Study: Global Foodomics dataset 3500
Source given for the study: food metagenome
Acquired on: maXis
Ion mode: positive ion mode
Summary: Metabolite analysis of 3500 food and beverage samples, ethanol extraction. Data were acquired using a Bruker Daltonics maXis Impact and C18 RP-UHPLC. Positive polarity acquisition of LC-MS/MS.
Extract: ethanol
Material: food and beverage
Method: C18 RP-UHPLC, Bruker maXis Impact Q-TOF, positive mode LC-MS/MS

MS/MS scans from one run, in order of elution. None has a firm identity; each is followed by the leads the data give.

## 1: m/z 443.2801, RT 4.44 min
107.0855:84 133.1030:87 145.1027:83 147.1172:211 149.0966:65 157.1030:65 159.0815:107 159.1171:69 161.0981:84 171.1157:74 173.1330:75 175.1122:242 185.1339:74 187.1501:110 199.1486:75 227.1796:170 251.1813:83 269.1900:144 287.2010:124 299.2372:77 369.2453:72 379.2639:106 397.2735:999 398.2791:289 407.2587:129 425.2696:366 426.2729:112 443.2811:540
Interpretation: Composition C27H39O5+; not identified further.
Fragment ions: 443.2811 C27H39O5+ (precursor); 425.2696 C27H37O4+ (loss of H2O); 407.2587 C27H35O3+ (loss of 2 H2O); 379.2639 C26H35O2+ (loss of CH2O2 + H2O); 369.2453 C24H33O3+ (loss of C3H6O2); 299.2372 C21H31O+ (loss of C6H8O4); 287.2010 C19H27O2+ (loss of C8H12O3); 269.1900 C19H25O+ (loss of C8H14O4); 251.1813 C19H23+ (loss of C8H16O5); 227.1796 C17H23+; 199.1486 C15H19+; 187.1501 C14H19+; 185.1339 C14H17+; 175.1122 C12H15O+; 173.1330 C13H17+; 159.1171 C12H15+; 159.0815 C11H11O+; 157.1030 C12H13+; 149.0966 C10H13O+; 147.1172 C11H15+; 145.1027 C11H13+; 107.0855 C8H11+

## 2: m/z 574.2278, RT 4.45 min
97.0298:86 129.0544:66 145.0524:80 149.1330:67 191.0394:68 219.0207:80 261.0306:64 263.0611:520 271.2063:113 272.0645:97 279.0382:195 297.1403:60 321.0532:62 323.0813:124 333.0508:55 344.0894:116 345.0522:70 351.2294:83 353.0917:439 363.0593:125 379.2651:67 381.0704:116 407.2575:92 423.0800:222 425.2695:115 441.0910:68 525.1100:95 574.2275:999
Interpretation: Best ion formula, uncertain: C27H37NNaO11+. This ion alone may not settle the call.
Fragment ions: 574.2275 C27H37NNaO11+ (precursor); 333.0508 C15H11NO8+•; 279.0382 C12H9NO7+•; 271.2063 C19H27O+; 263.0611 C6H15O11+; 149.1330 C11H17+; 145.0524 C9H7NO+•; 129.0544 C6H9O3+; 97.0298 C5H5O2+

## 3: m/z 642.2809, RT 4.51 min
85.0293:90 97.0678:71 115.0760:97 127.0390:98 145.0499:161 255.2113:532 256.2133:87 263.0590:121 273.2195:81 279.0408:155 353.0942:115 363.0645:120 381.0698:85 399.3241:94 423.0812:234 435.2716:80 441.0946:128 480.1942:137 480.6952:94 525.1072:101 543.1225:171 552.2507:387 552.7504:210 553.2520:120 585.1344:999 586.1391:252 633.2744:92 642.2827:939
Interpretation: Low-mass fragments fit 115.0760 C6H11O2+, 85.0293 C4H5O2+. No confident formula. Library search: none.
